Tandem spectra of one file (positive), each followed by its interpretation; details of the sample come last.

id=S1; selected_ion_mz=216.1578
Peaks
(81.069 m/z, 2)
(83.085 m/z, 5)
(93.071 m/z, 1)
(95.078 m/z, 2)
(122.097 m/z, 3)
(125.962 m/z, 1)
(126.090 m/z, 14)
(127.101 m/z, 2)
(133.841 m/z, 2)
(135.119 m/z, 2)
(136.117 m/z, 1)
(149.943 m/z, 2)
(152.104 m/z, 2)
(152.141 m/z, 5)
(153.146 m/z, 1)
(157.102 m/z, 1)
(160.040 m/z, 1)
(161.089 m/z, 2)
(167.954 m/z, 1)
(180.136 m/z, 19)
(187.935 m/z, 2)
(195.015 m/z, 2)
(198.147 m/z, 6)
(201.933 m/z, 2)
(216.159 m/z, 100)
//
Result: Composition C11H22NO3+; not identified further. This scan alone may not settle the call. Elutes at 161 s.

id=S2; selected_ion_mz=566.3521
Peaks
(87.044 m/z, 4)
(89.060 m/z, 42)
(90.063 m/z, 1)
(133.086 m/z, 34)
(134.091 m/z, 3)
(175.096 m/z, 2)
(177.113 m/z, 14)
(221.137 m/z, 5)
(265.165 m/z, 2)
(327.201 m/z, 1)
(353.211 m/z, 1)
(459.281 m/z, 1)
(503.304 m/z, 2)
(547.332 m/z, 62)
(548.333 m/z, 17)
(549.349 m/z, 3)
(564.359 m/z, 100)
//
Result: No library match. No formula scored well. Fragments with one fitting formula: 133.086 C6H13O3+, 89.060 C4H9O2+. Often a marker: 133.086 (polyethylene glycol unit), 89.060 (polyethylene glycol unit); isomers are possible. Elutes at 174 s.

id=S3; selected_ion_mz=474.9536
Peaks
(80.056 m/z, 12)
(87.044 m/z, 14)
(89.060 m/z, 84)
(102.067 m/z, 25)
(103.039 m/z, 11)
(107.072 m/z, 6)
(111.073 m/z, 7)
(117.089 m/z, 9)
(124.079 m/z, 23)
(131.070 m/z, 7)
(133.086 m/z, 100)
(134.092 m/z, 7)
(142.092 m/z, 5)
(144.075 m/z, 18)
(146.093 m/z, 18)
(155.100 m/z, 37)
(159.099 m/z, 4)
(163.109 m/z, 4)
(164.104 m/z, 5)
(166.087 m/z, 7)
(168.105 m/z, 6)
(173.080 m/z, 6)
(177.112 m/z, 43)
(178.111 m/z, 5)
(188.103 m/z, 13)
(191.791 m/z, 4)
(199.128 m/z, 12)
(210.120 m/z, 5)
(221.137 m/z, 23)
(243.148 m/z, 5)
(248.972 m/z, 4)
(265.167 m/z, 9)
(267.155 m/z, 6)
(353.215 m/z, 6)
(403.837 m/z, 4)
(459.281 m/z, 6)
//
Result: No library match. No formula scored well. Fragments with one fitting formula: 133.086 C6H13O3+, 131.070 C6H11O3+, 103.039 C4H7O3+, 89.060 C4H9O2+, 87.044 C4H7O2+. Often a marker: 133.086 (polyethylene glycol unit), 89.060 (polyethylene glycol unit); isomers are possible. Elutes at 224 s.

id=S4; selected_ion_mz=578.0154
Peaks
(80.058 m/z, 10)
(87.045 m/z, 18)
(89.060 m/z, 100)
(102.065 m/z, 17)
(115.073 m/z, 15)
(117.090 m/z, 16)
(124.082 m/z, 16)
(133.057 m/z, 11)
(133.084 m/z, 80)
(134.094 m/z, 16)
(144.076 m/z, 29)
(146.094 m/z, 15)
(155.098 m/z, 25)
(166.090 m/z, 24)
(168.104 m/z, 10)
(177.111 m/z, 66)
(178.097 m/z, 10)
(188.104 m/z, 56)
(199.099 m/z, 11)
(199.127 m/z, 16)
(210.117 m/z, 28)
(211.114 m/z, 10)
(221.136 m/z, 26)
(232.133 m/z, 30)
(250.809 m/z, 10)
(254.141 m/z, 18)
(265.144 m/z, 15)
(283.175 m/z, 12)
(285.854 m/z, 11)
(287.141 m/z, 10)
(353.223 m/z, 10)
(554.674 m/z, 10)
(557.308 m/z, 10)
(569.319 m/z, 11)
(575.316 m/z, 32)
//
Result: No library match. No formula scored well. Fragments with one fitting formula: 144.076 C5H10N3O2+, 102.065 C3H8N3O+, 89.060 C4H9O2+, 87.045 C4H7O2+. Often a marker: 89.060 (polyethylene glycol unit); isomers are possible. Elutes at 232 s.

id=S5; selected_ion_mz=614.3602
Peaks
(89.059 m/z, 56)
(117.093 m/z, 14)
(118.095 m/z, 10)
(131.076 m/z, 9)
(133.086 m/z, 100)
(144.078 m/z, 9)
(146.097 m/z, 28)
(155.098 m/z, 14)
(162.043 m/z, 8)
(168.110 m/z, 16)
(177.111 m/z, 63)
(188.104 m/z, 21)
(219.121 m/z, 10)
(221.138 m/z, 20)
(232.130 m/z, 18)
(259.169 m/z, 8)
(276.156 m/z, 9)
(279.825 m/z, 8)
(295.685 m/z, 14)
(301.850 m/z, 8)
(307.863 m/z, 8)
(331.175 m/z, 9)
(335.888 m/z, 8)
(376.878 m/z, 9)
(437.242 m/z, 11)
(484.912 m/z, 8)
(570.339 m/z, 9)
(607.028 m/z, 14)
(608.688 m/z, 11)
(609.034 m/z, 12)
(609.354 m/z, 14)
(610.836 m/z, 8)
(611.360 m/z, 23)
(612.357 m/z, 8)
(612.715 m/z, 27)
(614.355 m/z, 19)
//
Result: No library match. No formula scored well. Fragments with one fitting formula: 146.097 C10H12N+, 133.086 C6H13O3+, 89.059 C4H9O2+. Often a marker: 133.086 (polyethylene glycol unit), 89.059 (polyethylene glycol unit); isomers are possible. Elutes at 235 s.

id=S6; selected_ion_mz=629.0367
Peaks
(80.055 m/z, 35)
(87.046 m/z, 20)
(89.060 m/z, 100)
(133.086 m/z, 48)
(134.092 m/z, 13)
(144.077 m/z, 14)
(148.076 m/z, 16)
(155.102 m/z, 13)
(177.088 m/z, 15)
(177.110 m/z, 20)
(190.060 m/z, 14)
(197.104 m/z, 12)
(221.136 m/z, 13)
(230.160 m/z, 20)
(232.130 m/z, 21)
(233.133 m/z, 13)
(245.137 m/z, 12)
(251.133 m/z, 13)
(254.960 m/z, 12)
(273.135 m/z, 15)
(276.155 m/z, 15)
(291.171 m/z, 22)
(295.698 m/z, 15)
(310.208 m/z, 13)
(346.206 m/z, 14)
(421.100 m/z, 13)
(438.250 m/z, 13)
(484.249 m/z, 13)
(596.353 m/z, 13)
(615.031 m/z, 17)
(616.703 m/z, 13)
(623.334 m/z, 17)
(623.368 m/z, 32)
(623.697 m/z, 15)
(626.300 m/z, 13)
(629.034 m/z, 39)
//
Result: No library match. No formula scored well. Fragments with one fitting formula: 133.086 C6H13O3+, 89.060 C4H9O2+. Often a marker: 133.086 (polyethylene glycol unit), 89.060 (polyethylene glycol unit); isomers are possible. Elutes at 236 s.

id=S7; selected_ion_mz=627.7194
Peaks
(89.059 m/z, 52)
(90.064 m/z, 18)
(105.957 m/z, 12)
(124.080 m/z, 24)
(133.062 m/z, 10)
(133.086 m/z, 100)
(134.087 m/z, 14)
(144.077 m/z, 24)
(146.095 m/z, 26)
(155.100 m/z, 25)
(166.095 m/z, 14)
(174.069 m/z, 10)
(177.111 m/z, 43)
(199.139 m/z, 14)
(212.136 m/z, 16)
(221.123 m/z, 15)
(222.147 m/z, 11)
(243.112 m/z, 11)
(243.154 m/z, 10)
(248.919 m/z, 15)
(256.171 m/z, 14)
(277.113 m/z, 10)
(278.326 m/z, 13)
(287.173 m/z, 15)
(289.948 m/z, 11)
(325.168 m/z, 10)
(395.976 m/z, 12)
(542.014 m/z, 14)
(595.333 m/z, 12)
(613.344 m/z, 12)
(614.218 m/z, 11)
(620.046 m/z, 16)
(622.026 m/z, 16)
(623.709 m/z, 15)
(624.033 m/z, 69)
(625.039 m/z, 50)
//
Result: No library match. No formula scored well. Fragments with one fitting formula: 146.095 C10H12N+, 133.086 C6H13O3+, 89.059 C4H9O2+. Often a marker: 133.086 (polyethylene glycol unit), 89.059 (polyethylene glycol unit); isomers are possible. Elutes at 237 s.

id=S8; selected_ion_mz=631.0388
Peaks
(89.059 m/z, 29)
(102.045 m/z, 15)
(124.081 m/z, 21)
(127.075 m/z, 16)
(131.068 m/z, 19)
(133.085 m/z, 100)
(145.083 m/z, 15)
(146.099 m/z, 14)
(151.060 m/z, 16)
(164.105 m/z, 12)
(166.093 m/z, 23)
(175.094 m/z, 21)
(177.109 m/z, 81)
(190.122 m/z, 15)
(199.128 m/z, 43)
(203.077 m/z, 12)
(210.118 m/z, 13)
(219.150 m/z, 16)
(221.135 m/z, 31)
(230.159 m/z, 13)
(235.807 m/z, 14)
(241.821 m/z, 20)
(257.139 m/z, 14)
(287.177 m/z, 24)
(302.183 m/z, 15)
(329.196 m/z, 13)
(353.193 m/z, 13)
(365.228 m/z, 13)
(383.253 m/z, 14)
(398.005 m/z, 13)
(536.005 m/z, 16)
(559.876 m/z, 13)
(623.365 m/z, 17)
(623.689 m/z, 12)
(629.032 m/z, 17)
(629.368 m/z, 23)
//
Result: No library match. No formula scored well. Fragments with one fitting formula: 89.059 C4H9O2+. Often a marker: 89.059 (polyethylene glycol unit); isomers are possible. Elutes at 237 s.

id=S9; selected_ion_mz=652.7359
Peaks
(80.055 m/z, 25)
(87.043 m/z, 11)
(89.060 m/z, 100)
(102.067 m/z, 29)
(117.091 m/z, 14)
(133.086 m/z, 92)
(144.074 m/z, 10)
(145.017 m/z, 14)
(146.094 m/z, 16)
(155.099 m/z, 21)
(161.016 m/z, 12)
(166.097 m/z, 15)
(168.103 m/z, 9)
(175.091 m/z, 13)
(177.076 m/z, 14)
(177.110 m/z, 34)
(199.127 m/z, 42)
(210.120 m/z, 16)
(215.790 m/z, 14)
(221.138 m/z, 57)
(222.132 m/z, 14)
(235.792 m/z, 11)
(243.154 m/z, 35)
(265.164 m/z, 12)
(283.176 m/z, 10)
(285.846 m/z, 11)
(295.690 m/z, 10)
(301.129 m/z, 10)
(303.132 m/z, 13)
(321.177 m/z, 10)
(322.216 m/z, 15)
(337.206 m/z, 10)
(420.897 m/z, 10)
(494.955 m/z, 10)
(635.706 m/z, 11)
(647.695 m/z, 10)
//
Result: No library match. No formula scored well. Mass differences fit NH3 to 635.706. Fragments with one fitting formula: 133.086 C6H13O3+, 89.060 C4H9O2+, 87.043 C4H7O2+. Often a marker: 133.086 (polyethylene glycol unit), 89.060 (polyethylene glycol unit); isomers are possible. Elutes at 239 s.

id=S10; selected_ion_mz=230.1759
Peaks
(142.158 m/z, 100) C9H20N+
(154.054 m/z, 6)
(159.967 m/z, 4)
(177.129 m/z, 6)
(185.173 m/z, 12)
(188.161 m/z, 21)
//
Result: Best ion formula, uncertain: C12H24NO3+. This scan alone may not settle the call. Elutes at 269 s.

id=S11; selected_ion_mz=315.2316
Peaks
(80.936 m/z, 8)
(81.069 m/z, 19) C6H9+
(119.086 m/z, 7)
(121.064 m/z, 100) C8H9O+
(121.105 m/z, 6)
(131.082 m/z, 6)
(135.078 m/z, 10)
(135.117 m/z, 14) C10H15+
(137.095 m/z, 4) C9H13O+
(137.127 m/z, 5)
(139.024 m/z, 5)
(149.129 m/z, 7)
(150.128 m/z, 5)
(151.146 m/z, 5)
(160.086 m/z, 5)
(161.129 m/z, 4)
(163.074 m/z, 4)
(163.147 m/z, 29) C12H19+
(164.149 m/z, 5)
(174.097 m/z, 5)
(175.152 m/z, 5)
(187.112 m/z, 4) C13H15O+
(190.165 m/z, 5)
(201.128 m/z, 8) C14H17O+
(202.131 m/z, 6)
(211.192 m/z, 5)
(251.182 m/z, 4)
(271.202 m/z, 10)
(272.202 m/z, 5)
(279.887 m/z, 6)
(282.090 m/z, 4)
(287.192 m/z, 5)
(288.258 m/z, 4)
(297.230 m/z, 34)
(298.225 m/z, 5)
(315.236 m/z, 11)
//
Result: Ion C21H31O2+, likely [M+H]+ of C21H30O2; structure open. Elutes at 291 s.
Chance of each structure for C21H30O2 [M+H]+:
CCC1(O)CCC2C3CCC4=CC(=O)C=CC4(C)C3CCC21C (0.14)
17beta-Hydroxy-7alpha,17-dimethylandrosta-1,4-dien-3-one, CC1CC2=CC(=O)C=CC2(C)C2CCC3(C)C(CCC3(C)O)C12 (0.13)
CC12C=CC(=O)C=C1CCC1C2CCC2(C)C(CCO)CCC12 (in silico) (0.04)
CC(O)C1CCC2C3CCC4=CC(=O)C=CC4(C)C3CCC12C (in silico) (0.03)
not listed (0.66)

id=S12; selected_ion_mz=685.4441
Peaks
(113.061 m/z, 7)
(121.043 m/z, 9)
(121.064 m/z, 40) C8H9O+
(121.099 m/z, 8)
(133.100 m/z, 8) C10H13+
(135.118 m/z, 11)
(158.095 m/z, 6)
(159.081 m/z, 6) C11H11O+
(161.095 m/z, 7)
(163.142 m/z, 11)
(177.113 m/z, 9)
(190.156 m/z, 6)
(191.145 m/z, 8)
(201.123 m/z, 8)
(203.139 m/z, 8)
(205.147 m/z, 10)
(209.154 m/z, 12) C13H21O2+
(221.145 m/z, 7)
(261.031 m/z, 8)
(267.180 m/z, 6) C12H27O6+
(269.188 m/z, 29) C19H25O+
(270.202 m/z, 6)
(297.224 m/z, 22)
(299.238 m/z, 6)
(304.202 m/z, 7)
(319.800 m/z, 8)
(323.154 m/z, 6)
(325.219 m/z, 7)
(343.133 m/z, 20) C23H19O3+
(343.225 m/z, 100) C22H31O3+
(344.192 m/z, 6)
(344.236 m/z, 33) C22H32O3+•
(459.272 m/z, 7) C27H39O6+
(591.717 m/z, 9)
(663.404 m/z, 7)
(683.888 m/z, 6)
//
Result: Composition C44H61O6+; not identified further. This scan alone may not settle the call. Elutes at 300 s.

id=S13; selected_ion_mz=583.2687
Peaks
(93.072 m/z, 2)
(95.085 m/z, 2) C7H11+
(131.092 m/z, 2)
(145.101 m/z, 3) C11H13+
(146.100 m/z, 3)
(159.118 m/z, 2)
(173.128 m/z, 3)
(177.093 m/z, 2)
(187.151 m/z, 2)
(199.132 m/z, 3) C11H19O3+
(201.164 m/z, 38) C15H21+
(206.781 m/z, 2)
(261.177 m/z, 2)
(283.166 m/z, 2) C17H24NaO2+
(340.138 m/z, 2)
(341.211 m/z, 3)
(343.190 m/z, 4)
(354.681 m/z, 2)
(401.227 m/z, 3) C22H34NaO5+
(403.206 m/z, 4) C21H32NaO6+
(405.259 m/z, 2) C22H38NaO5+
(461.256 m/z, 4) C19H41O12+
(462.284 m/z, 2)
(463.230 m/z, 10)
(464.240 m/z, 5) C25H36O8+•
(482.775 m/z, 3)
(521.275 m/z, 5)
(522.279 m/z, 5) C26H43NaO9+•
(523.251 m/z, 12) C25H40NaO10+
(524.025 m/z, 2)
(524.252 m/z, 8)
(525.285 m/z, 3)
(558.012 m/z, 4)
(565.930 m/z, 2)
(581.290 m/z, 16)
(583.270 m/z, 100) C27H44NaO12+ (precursor)
//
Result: Best ion formula, uncertain: C27H44NaO12+. This scan alone may not settle the call. Elutes at 336 s.

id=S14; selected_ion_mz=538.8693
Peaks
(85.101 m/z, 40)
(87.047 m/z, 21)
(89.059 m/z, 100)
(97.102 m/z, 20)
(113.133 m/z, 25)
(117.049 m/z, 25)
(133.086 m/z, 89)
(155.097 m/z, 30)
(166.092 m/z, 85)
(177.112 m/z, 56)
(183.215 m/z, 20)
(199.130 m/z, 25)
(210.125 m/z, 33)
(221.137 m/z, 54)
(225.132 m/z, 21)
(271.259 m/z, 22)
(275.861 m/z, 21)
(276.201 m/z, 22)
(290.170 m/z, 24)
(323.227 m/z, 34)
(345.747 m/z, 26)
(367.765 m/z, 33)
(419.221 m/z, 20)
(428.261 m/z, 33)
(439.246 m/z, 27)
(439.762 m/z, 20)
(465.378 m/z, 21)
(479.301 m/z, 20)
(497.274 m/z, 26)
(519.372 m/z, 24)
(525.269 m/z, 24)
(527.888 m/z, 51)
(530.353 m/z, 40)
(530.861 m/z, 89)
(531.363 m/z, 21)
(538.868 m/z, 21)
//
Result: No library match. No formula scored well. Fragments with one fitting formula: 113.133 C8H17+, 89.059 C4H9O2+, 85.101 C6H13+. Often a marker: 89.059 (polyethylene glycol unit); isomers are possible. Elutes at 402 s.

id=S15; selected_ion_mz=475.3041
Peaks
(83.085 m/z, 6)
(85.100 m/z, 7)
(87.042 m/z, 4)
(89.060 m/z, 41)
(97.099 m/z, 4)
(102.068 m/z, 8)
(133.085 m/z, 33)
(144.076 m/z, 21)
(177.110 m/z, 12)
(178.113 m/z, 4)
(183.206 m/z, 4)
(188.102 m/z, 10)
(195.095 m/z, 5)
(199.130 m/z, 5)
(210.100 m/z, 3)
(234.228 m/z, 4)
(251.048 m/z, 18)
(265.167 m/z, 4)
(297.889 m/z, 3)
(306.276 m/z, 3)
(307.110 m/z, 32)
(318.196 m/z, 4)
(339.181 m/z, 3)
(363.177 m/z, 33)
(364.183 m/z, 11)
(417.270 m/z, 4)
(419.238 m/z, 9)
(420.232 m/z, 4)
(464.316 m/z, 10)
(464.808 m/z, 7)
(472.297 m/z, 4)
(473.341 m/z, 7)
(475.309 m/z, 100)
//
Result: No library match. No formula scored well. Fragments with one fitting formula: 89.060 C4H9O2+, 83.085 C6H11+. Often a marker: 89.060 (polyethylene glycol unit); isomers are possible. Elutes at 403 s.

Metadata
Source: Homo sapiens
Mass spectrometer: maXis
Study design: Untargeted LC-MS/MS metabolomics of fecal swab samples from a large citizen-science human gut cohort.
Material: feces
Extract: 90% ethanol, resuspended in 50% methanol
Clinical group: unhealthy (not otherwise specified)
Study: AmericanGut3K dataset
Tags: Fecal
